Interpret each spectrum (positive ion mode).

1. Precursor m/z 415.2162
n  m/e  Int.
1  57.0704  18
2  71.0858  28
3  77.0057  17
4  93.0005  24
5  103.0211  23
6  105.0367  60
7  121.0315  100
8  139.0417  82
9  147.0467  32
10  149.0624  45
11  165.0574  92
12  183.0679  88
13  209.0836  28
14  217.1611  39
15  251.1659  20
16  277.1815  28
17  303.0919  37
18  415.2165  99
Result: By mass alone: 71.0858 C5H11+, 57.0704 C4H9+. Formula: undetermined. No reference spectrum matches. tR 853 s.

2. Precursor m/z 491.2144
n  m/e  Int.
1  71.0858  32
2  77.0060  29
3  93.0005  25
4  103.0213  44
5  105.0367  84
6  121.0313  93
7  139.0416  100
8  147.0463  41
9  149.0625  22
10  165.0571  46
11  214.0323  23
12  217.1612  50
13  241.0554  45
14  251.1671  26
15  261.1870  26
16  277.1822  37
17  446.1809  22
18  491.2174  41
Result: By mass alone: 71.0858 C5H11+. Ranked ion formulas (unconfirmed): C20H35N4O8S+ (97% of fragment height). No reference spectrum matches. tR 816 s.

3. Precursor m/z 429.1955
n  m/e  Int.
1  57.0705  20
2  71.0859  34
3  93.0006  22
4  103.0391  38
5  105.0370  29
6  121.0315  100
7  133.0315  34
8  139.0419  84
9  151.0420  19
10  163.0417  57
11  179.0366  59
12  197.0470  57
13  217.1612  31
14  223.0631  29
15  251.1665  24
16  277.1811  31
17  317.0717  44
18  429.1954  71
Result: By mass alone: 103.0391 C4H7O3+, 71.0859 C5H11+. Formula: undetermined. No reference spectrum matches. tR 863 s.

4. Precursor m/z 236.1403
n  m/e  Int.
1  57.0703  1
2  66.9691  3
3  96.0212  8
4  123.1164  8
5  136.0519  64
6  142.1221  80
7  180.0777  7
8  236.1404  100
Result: By mass alone: 142.1221 C8H16NO+, 123.1164 C9H15+. Formula: undetermined. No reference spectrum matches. tR 805 s.

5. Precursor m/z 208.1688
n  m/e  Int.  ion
1  57.0703  12  C4H9+ loss of C9H13NO
2  81.0701  22  C6H9+ loss of C7H13NO
3  82.0652  8  C5H8N+ loss of C8H14O
4  84.0809  8  C5H10N+ loss of C8H12O
5  84.9599  99
6  93.0699  20  C7H9+ loss of C6H13NO
7  95.0855  18  C7H11+ loss of C6H11NO
8  96.0808  14  C6H10N+ loss of C7H12O
9  107.0855  25  C8H11+ loss of C5H11NO
10  110.0963  25  C7H12N+ loss of C6H10O
11  121.1007  16  C9H13+ loss of C4H9NO
12  124.1119  27  C8H14N+ loss of C5H8O
13  125.9858  44
14  138.1270  23  C9H16N+ loss of C4H6O
15  143.9963  25
16  180.1739  100  C12H22N+ loss of CO
17  184.9085  14
18  184.9685  39
Result: Best ion formula, uncertain: C13H22NO+. Estimated probability 0.58. tR 856 s.
Ranked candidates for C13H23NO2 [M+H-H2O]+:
  12-cyanododecanoic acid, N#CCCCCCCCCCCCC(=O)O 0.12
  not listed 0.88

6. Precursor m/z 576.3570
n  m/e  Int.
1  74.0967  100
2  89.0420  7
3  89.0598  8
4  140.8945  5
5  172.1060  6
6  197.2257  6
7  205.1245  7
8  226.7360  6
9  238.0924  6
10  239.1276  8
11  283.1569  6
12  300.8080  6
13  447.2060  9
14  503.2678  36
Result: By mass alone: 89.0598 C4H9O2+, 74.0967 C4H12N+. Formula: undetermined. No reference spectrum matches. tR 866 s.

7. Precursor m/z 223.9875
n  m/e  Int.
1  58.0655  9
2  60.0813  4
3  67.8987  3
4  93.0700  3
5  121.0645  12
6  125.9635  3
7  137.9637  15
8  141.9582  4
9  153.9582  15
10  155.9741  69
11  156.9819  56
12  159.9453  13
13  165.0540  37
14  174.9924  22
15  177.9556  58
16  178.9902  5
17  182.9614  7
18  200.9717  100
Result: Likely inorganic or metal-containing ion. Estimated probability 0.80. tR 820 s.

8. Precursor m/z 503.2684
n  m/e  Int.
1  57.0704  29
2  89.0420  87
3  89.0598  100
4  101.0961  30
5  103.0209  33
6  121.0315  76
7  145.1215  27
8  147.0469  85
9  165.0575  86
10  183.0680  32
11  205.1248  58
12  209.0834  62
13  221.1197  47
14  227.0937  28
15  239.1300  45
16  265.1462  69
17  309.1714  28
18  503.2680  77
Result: By mass alone: 101.0961 C6H13O+, 89.0598 C4H9O2+, 57.0704 C4H9+. Formula: undetermined. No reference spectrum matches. tR 864 s.

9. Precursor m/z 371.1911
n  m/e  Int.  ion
1  57.0703  7  C4H9+
2  71.0859  10  C5H11+
3  77.0059  9  C2H5OS+
4  93.0005  11  C2H5O2S+
5  103.0212  15  C4H7OS+
6  105.0368  29  C4H9OS+
7  121.0315  64  C4H9O2S+
8  139.0418  100  C4H11O3S+
9  165.0576  19  C6H13O3S+
10  195.0132  3
11  217.1612  7  C12H25OS+ loss of C4H10O4S
12  233.1559  5  C12H25O2S+ loss of C4H10O3S
13  241.0553  8  C8H17O4S2+ loss of C8H18O
14  251.1666  14  C12H27O3S+ loss of C4H8O2S
15  259.0658  23  C8H19O5S2+ loss of C8H16
16  277.1824  10  C14H29O3S+ loss of C2H6O2S
17  353.1796  3
18  371.1906  37  C16H35O5S2+ (precursor)
Result: Best ion formula, uncertain: C16H35O5S2+. Estimated probability 0.51. tR 846 s.

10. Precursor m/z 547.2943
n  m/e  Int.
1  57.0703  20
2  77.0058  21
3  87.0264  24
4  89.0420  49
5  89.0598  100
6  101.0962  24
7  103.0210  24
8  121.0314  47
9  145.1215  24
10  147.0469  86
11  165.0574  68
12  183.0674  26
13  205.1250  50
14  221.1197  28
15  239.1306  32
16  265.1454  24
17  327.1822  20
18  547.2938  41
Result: By mass alone: 101.0962 C6H13O+, 89.0598 C4H9O2+, 57.0703 C4H9+. Formula: undetermined. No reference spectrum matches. tR 869 s.

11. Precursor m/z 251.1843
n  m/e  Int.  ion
1  57.0340  9  C3H5O+ loss of C9H22O4
2  57.0704  7  C4H9+ loss of C8H18O5
3  59.0497  100  C3H7O+ loss of C9H20O4
4  71.0859  3
5  77.0058  11
6  89.0600  14  C4H9O2+ loss of C8H18O3
7  98.9842  95
8  117.0909  14  C6H13O2+ loss of C6H14O3
9  130.1202  2
10  133.0858  3
11  204.9284  2
12  216.7955  2
13  222.9595  2
14  227.9446  3
Result: Tentatively Tetrapropylene glycol, CC(O)COC(C)COC(C)COC(C)CO or a related isomer (C12H26O5, [M+H]+). Estimated probability 0.51. tR 811 s.
Ranked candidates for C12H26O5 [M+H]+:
  Tetrapropylene glycol, CC(O)COC(C)COC(C)COC(C)CO 0.41
  3-[3-[3-(3-hydroxypropoxy)propoxy]propoxy]propan-1-ol, OCCCOCCCOCCCOCCCO 0.10
  CC(O)COCC(C)OC(C)COCC(C)O 0.06
  CC(O)COC(C)COCC(C)OCC(C)O 0.06
  1-[2-[2-(2-hydroxypropoxy)propoxy]propoxy]propan-2-ol, CC(O)COCC(C)OCC(C)OCC(C)O 0.06
  not listed 0.31

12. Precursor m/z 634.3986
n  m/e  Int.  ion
1  55.0547  9  C4H7+
2  57.0704  10  C4H9+
3  59.0496  3
4  73.0650  7  C4H9O+
5  83.0857  2
6  87.0443  13  C4H7O2+
7  89.0598  67  C4H9O2+
8  101.0959  22  C6H13O+
9  103.0389  100  C4H7O3+
10  103.0752  8  C5H11O2+
11  117.0910  3
12  121.0856  3
13  131.0694  3
14  133.0856  18  C6H13O3+
15  145.1218  14  C8H17O2+
16  147.0645  7  C6H11O4+
17  177.1118  4  C8H17O4+
18  266.8073  2
Result: Tentatively CCCCOCCOCCOCCOCCOCCOCCOCCOCCOCCOCCOCCOCC(=O)O (C28H56O14, [M+NH4]+). Class: Carboxylic acids and derivatives. Estimated probability 0.66. tR 808 s.
Ranked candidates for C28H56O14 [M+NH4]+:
  CCCCOCCOCCOCCOCCOCCOCCOCCOCCOCCOCCOCCOCC(=O)O 0.66
  not listed 0.34

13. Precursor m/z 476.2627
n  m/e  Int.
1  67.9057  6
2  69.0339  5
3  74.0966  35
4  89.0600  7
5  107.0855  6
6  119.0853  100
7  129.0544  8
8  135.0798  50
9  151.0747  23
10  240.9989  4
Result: By mass alone: 129.0544 C6H9O3+, 119.0853 C9H11+, 107.0855 C8H11+, 89.0600 C4H9O2+, 74.0966 C4H12N+, 69.0339 C4H5O+. Ranked ion formulas (unconfirmed): C26H38NO7+ (89% of fragment height). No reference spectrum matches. tR 866 s.

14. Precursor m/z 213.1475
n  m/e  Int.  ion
1  81.0701  10  C6H9+ loss of C6H12O3
2  91.0544  9  C7H7+ loss of C5H14O3
3  93.0700  11  C7H9+ loss of C5H12O3
4  95.0492  8  C6H7O+ loss of C6H14O2
5  97.0649  15  C6H9O+ loss of C6H12O2
6  102.1277  52
7  107.0857  8  C8H11+ loss of C4H10O3
8  111.0804  29  C7H11O+ loss of C5H10O2
9  119.0853  64  C9H11+ loss of C3H10O3
10  130.9326  8
11  133.1007  24  C10H13+ loss of C2H8O3
12  135.1164  41  C10H15+ loss of C2H6O3
13  137.0956  20  C9H13O+ loss of C3H8O2
14  149.1320  30  C11H17+ loss of CH2O2 + H2O
15  153.1268  9  C10H17O+ loss of C2H4O2
16  159.1163  37  C12H15+ loss of 3 H2O
17  177.1267  100  C12H17O+ loss of 2 H2O
18  195.1373  85  C12H19O2+ loss of H2O
Result: C12H21O3+; most likely C12H20O3 as [M+H]+. No structure assigned. Estimated probability 0.87. tR 855 s.

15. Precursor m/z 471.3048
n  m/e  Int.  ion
1  57.8949  2
2  83.9168  2
3  84.0445  10  C4H6NO+
4  123.1166  17  C9H15+
5  162.0754  11  C6H12NO4+
6  184.1692  4  C11H22NO+
7  202.1064  21  C9H16NO4+
8  219.9796  3
9  281.0963  4
10  284.1856  5  C15H26NO4+ loss of C9H17NO3
11  302.1940  6
12  324.2158  27  C18H30NO4+ loss of C6H13NO3
13  331.1850  30  C15H27N2O6+ loss of C9H16O
14  371.2159  100  C18H31N2O6+ loss of C6H12O
15  396.1585  4
16  424.3038  11
17  471.3053  74  C24H43N2O7+ (precursor)
Result: Best ion formula, uncertain: C24H43N2O7+. Estimated probability 0.78. tR 849 s.

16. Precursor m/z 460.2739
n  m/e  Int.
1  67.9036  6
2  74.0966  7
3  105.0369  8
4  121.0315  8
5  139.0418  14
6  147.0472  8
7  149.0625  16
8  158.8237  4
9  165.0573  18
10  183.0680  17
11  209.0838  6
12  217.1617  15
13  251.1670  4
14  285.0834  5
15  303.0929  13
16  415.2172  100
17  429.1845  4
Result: Neutral losses: C2H7N to 415.2172. By mass alone: 74.0966 C4H12N+. Formula: undetermined. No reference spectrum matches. tR 853 s.

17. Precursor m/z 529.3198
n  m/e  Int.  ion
1  55.0548  6  C4H7+
2  57.0705  12  C4H9+
3  59.0497  3
4  63.9853  3
5  73.0650  5  C4H9O+
6  83.0856  4  C6H11+
7  87.0442  12  C4H7O2+
8  89.0599  67  C4H9O2+
9  101.0962  17  C6H13O+
10  103.0389  100  C4H7O3+
11  117.0907  10  C6H13O2+
12  131.0695  5  C6H11O3+
13  133.0855  13  C6H13O3+
14  145.1213  4
15  147.0643  4  C6H11O4+
16  203.9370  3
17  298.0666  2
Result: Tentatively CCCCOCCOCCOCCOCCOCCOCCOCCOCCOCCOCC(=O)O (C24H48O12, [M+H]+). Estimated probability 0.53. tR 799 s.
Ranked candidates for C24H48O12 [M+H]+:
  CCCCOCCOCCOCCOCCOCCOCCOCCOCCOCCOCC(=O)O 0.53
  not listed 0.47

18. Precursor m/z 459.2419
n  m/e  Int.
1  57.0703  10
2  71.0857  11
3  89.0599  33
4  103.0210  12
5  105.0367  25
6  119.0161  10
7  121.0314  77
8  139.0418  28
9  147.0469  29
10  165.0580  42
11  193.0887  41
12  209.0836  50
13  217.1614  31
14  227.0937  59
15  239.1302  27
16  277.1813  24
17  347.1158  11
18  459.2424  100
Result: By mass alone: 89.0599 C4H9O2+, 71.0857 C5H11+, 57.0703 C4H9+. Ranked ion formulas (unconfirmed): C20H43O7S2+ (92% of fragment height). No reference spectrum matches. tR 859 s.

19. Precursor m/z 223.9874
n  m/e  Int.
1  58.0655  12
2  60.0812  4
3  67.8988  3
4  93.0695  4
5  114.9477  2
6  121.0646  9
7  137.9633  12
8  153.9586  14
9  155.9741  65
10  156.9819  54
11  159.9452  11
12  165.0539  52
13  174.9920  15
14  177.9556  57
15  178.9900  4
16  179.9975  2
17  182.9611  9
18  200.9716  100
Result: Likely inorganic or metal-containing ion. Estimated probability 0.80. tR 857 s.

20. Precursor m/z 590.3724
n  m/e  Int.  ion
1  55.0548  7  C4H7+
2  57.0703  7  C4H9+
3  59.0497  8  C3H7O+
4  73.0649  8  C4H9O+
5  83.0856  7  C6H11+
6  87.0442  17  C4H7O2+
7  89.0598  63  C4H9O2+
8  101.0960  22  C6H13O+
9  103.0389  100  C4H7O3+
10  103.0752  7  C5H11O2+
11  117.0906  8  C6H13O2+
12  131.0697  3
13  133.0852  18  C6H13O3+
14  145.1218  19  C8H17O2+
15  147.0648  9  C6H11O4+
16  175.0962  2
17  177.1115  5  C8H17O4+
18  189.1480  2
Result: Tentatively CCCCOCCOCCOCCOCCOCCOCCOCCOCCOCCOCCOCC(=O)O (C26H52O13, [M+NH4]+). Class: Carboxylic acids and derivatives. Estimated probability 0.68. tR 803 s.
Ranked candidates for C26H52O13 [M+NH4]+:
  CCCCOCCOCCOCCOCCOCCOCCOCCOCCOCCOCCOCC(=O)O 0.68
  not listed 0.32

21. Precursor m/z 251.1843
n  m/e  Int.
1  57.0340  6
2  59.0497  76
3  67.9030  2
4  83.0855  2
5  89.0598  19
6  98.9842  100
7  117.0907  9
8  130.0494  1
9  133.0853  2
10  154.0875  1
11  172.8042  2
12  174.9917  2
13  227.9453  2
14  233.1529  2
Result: The ion is C12H27O5+. Some main peaks are unassigned, so the spectrum may be mixed. tR 871 s.

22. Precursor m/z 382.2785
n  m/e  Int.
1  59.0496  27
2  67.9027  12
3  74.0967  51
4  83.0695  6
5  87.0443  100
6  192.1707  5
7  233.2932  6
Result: By mass alone: 87.0443 C4H7O2+, 74.0967 C4H12N+, 59.0496 C3H7O+. Ranked ion formulas (unconfirmed): C18H40NO7+ (68% of fragment height). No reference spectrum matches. tR 805 s.

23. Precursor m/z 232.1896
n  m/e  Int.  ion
1  55.0548  29  C4H7+ loss of C8H19NO3
2  57.0705  33  C4H9+ loss of C8H17NO3
3  67.0827  15
4  69.0703  100  C5H9+ loss of C7H17NO3
5  72.0447  10  C3H6NO+ loss of C9H20O2
6  81.0703  33  C6H9+ loss of C6H17NO3
7  83.0858  92  C6H11+ loss of C6H15NO3
8  86.0603  19  C4H8NO+ loss of C8H18O2
9  93.0700  23  C7H9+ loss of C5H17NO3
10  95.0856  35  C7H11+ loss of C5H15NO3
11  97.0649  20  C6H9O+ loss of C6H17NO2
12  97.1013  10  C7H13+ loss of C5H13NO3
13  100.0757  22  C5H10NO+ loss of C7H16O2
14  107.0856  23  C8H11+ loss of C4H15NO3
15  109.1014  10  C8H13+ loss of C4H13NO3
16  111.0804  21  C7H11O+ loss of C5H15NO2
17  114.0912  11  C6H12NO+ loss of C6H14O2
18  149.1318  16  C11H17+ loss of CH9NO3
Result: C12H26NO3+; most likely C12H25NO3 as [M+H]+. No structure assigned. Estimated probability 0.80. tR 870 s.

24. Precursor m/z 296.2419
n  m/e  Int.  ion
1  57.0339  5  C3H5O+
2  59.0497  100  C3H7O+
3  67.8980  5
4  67.9011  4
5  74.0967  4
6  89.0599  6  C4H9O2+
7  96.0607  3
8  113.1000  3
9  117.0907  53  C6H13O2+ loss of C8H21NO3
10  120.0534  3
11  145.1534  3
12  175.1323  5
13  251.1843  15  C12H27O5+ loss of C2H7N
Result: C14H34NO5+; most likely C14H30O5 as [M+NH4]+. No structure assigned. Estimated probability 0.71. tR 819 s.
Ranked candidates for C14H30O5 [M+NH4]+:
  CCOCC(C)OCC(C)OCC(C)OCC(C)O 0.27
  2-[2-[2-(2-ethoxypropoxy)propoxy]propoxy]propan-1-ol, CCOC(C)COC(C)COC(C)COC(C)CO 0.08
  CCOCCCOCCCOCCCOCCCO (in silico) 0.03
  not listed 0.62

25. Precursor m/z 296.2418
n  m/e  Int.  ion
1  59.0497  100  C3H7O+
2  89.0600  8  C4H9O2+
3  117.0907  43  C6H13O2+ loss of C8H21NO3
4  140.1239  4
5  175.1329  5
6  251.1842  10  C12H27O5+ loss of C2H7N
7  255.0654  9
8  273.0771  36
Result: Best ion formula, uncertain: C14H34NO5+. Estimated probability 0.66. tR 863 s.
Ranked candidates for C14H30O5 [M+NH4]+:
  CCOCC(C)OCC(C)OCC(C)OCC(C)O 0.36
  2-[2-[2-(2-ethoxypropoxy)propoxy]propoxy]propan-1-ol, CCOC(C)COC(C)COC(C)COC(C)CO 0.12
  not listed 0.52

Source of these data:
Organism: Maribacter dokdonensis
Acquired on: Q Exactive Plus
Preparation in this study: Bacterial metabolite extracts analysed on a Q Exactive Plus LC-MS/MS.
Material: bacterial metabolite extract
Setting: Wadden Sea isolate
Title: microbeMASST submission MPI Bremen
